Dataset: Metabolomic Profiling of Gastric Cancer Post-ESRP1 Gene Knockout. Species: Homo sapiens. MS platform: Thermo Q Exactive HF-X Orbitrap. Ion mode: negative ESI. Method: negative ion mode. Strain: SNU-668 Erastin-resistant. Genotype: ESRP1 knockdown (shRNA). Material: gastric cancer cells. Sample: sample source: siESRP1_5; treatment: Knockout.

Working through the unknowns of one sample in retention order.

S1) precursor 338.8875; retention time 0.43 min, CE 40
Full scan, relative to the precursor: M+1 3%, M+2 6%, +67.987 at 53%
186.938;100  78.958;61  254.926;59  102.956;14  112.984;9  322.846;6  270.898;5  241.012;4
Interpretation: Reads as inorganic or metal-containing ion.

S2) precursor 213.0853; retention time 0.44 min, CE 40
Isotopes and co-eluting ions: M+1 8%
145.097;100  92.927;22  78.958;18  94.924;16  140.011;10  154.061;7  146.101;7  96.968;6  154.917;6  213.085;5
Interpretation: No annotation.

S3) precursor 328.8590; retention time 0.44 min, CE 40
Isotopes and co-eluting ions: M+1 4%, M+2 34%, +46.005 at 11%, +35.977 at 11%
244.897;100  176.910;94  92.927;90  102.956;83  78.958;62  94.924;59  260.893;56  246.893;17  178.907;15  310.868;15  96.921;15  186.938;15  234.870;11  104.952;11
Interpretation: Reads as inorganic or metal-containing ion.

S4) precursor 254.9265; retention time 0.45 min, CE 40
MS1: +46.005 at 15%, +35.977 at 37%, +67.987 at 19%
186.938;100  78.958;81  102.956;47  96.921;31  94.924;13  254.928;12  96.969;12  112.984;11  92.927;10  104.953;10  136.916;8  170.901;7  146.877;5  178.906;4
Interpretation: Reads as inorganic or metal-containing ion.

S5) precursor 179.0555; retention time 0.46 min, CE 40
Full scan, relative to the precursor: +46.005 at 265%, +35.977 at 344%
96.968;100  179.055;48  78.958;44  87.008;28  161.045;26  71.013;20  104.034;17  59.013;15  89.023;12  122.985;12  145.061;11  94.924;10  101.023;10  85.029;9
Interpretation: The ion is C6H11O6-. Some main peaks are unassigned, so the spectrum may be mixed.

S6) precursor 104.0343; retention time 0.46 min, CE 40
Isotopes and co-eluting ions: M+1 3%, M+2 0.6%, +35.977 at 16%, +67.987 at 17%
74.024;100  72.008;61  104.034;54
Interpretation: Precursor loses CH2O to 74.024, CH4O to 72.008.

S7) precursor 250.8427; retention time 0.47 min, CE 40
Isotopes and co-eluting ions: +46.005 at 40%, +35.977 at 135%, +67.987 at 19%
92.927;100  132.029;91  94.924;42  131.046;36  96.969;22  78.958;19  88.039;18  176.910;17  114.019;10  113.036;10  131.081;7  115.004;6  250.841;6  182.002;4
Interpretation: No annotation.

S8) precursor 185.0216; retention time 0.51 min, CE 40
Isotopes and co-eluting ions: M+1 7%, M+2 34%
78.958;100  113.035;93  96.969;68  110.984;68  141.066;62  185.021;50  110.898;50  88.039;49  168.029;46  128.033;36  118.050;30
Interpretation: The ion is C4H10O6P-. Another ion of the same compound would help confirm this.

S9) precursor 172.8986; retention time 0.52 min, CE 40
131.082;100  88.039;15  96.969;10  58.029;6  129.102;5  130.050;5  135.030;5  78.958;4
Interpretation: Unknown. The spectrum may be mixed.

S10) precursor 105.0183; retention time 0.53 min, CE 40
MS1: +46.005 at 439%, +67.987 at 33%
105.018;100 [precursor]  72.992;30 [C2HO3- loss of CH4O]  75.008;29 [C2H3O3- loss of CH2O]  59.013;11 [C2H3O2- loss of CH2O2]  75.027;8  81.919;6
Interpretation: Tentative composition C3H5O4-.

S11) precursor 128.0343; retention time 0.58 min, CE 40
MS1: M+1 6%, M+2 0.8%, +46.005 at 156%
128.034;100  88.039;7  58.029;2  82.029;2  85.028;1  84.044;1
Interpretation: Precursor loses HNCO to 85.028, CH2O2 to 82.029.

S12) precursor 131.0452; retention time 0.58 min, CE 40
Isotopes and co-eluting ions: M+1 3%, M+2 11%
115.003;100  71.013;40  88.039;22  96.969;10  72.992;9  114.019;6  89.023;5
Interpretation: Precursor loses HNCO to 88.039.

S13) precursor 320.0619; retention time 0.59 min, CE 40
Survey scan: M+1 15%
110.024;100 [C5H4NO2-]  240.050;48 [C10H10NO6- loss of CH4O4]  78.958;37  128.035;23 [C5H6NO3- loss of C6H8O7]  96.969;14  302.051;13 [C11H12NO9- loss of H2O]  111.007;12 [C5H3O3-]  303.074;11  212.039;10  86.023;7 [C3H4NO2-]  211.000;7  111.026;5  241.055;5  211.992;5
Interpretation: Tentative composition C11H14NO10-.
Chance of each structure for C11H15NO10 [M-H]-: O=C(O)CCC(NC(=O)C(O)(CC(=O)O)CC(=O)O)C(=O)O: 0.35 | O=C(O)CCC(NC(=O)CC(O)(CC(=O)O)C(=O)O)C(=O)O: 0.21 | other: 0.44

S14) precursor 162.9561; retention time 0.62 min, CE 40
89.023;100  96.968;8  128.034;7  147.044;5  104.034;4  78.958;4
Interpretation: Unknown. The spectrum may be mixed.

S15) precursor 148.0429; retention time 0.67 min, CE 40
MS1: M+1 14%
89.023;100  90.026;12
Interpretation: Tentative composition C5H8NO4-. The selected precursor is its M+2 isotope peak.

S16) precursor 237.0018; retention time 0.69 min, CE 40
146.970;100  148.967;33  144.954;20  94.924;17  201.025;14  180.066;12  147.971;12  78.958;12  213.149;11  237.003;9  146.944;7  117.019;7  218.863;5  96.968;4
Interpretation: Reads as inorganic or metal-containing ion.

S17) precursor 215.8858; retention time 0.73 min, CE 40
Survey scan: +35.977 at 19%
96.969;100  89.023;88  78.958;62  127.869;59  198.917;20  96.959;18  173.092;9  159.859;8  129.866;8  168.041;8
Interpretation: Reads as inorganic or metal-containing ion.

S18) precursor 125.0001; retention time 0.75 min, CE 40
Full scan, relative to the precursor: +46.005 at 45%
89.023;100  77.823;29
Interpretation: Reads as inorganic or metal-containing ion. This scan alone may not settle the call.

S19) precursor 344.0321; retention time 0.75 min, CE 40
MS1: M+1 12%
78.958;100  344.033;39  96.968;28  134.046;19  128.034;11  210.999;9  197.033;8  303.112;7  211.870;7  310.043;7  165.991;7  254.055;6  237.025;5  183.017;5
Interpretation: Unknown.

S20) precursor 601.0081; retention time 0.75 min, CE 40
424.977;100 [C11H11N2O12P2- loss of C4H9NaO6]  78.958;98 [O3P-]  312.948;25  211.000;15  198.916;14  601.005;14 [precursor]  96.968;14 [H2O4P-]  158.926;10  425.980;9  303.126;8  111.019;8 [C4H3N2O2-]  192.989;6  141.902;5
Interpretation: Likely Uridine 5'-diphosphoglucuronic acid, O=C(O)C1OC(OP(=O)(O)OP(=O)(O)OCC2OC(n3ccc(=O)[nH]c3=O)C(O)C2O)C(O)C(O)C1O or a close isomer (C15H22N2O18P2, [M+Na-2H]-). Another ion of the same compound would help confirm this.

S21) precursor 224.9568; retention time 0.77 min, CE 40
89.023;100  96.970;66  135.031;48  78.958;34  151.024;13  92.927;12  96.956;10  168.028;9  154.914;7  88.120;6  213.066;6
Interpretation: Unknown.

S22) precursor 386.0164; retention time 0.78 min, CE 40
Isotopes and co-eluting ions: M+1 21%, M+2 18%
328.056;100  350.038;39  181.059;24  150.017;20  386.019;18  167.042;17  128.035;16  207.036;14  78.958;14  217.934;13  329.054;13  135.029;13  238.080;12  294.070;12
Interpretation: Precursor loses HCl to 350.038.

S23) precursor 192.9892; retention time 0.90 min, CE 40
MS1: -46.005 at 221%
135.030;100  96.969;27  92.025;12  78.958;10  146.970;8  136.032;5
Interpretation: No confident match or formula.

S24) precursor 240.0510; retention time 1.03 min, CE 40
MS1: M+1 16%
110.024;100 [C5H4NO2- loss of C5H6O4]  128.034;14 [C5H6NO3- loss of C5H4O3]  180.067;11  78.958;7  111.027;5  240.051;5 [precursor]
Interpretation: C10H10NO6-; most likely C10H11NO6 as [M-H]-. No structure assigned.

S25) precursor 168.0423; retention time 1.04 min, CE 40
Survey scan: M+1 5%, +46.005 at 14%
78.958;100 [O3P- loss of C4H11NO]  168.040;6
Interpretation: [M-H]- of C4H12NO4P; best candidate, uncertain: Demanyl phosphate, CN(C)CCOP(=O)(O)O. This scan alone may not settle the call.
Chance of each structure for C4H12NO4P [M-H]-: Demanyl phosphate, CN(C)CCOP(=O)(O)O: 0.61 | other: 0.39

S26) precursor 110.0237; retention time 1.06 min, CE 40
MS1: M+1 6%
110.024;100 [precursor]  82.029;23 [C4H4NO- loss of CO]  78.958;17  66.034;9 [C4H4N- loss of CO2]
Interpretation: C5H4NO2-; most likely C5H5NO2 as [M-H]-. No structure assigned.
Chance of each structure for C5H5NO2 [M-H]-: 2,3-Dihydroxypyridine, Oc1cccnc1O: 0.26 | 2,5-Dihydroxypyridine, Oc1ccc(O)nc1: 0.12 | 3,4-dihydroxypyridine, Oc1ccncc1O: 0.07 | other: 0.55

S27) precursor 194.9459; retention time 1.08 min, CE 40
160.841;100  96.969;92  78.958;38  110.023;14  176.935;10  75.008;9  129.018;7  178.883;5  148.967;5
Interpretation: Reads as inorganic or metal-containing ion.

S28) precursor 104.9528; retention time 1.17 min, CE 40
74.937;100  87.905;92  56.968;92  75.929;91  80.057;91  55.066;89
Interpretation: Reads as inorganic or metal-containing ion.

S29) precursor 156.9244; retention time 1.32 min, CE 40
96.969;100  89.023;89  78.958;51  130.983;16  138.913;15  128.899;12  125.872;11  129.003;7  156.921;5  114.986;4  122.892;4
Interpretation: Reads as inorganic or metal-containing ion. The spectrum may be mixed.
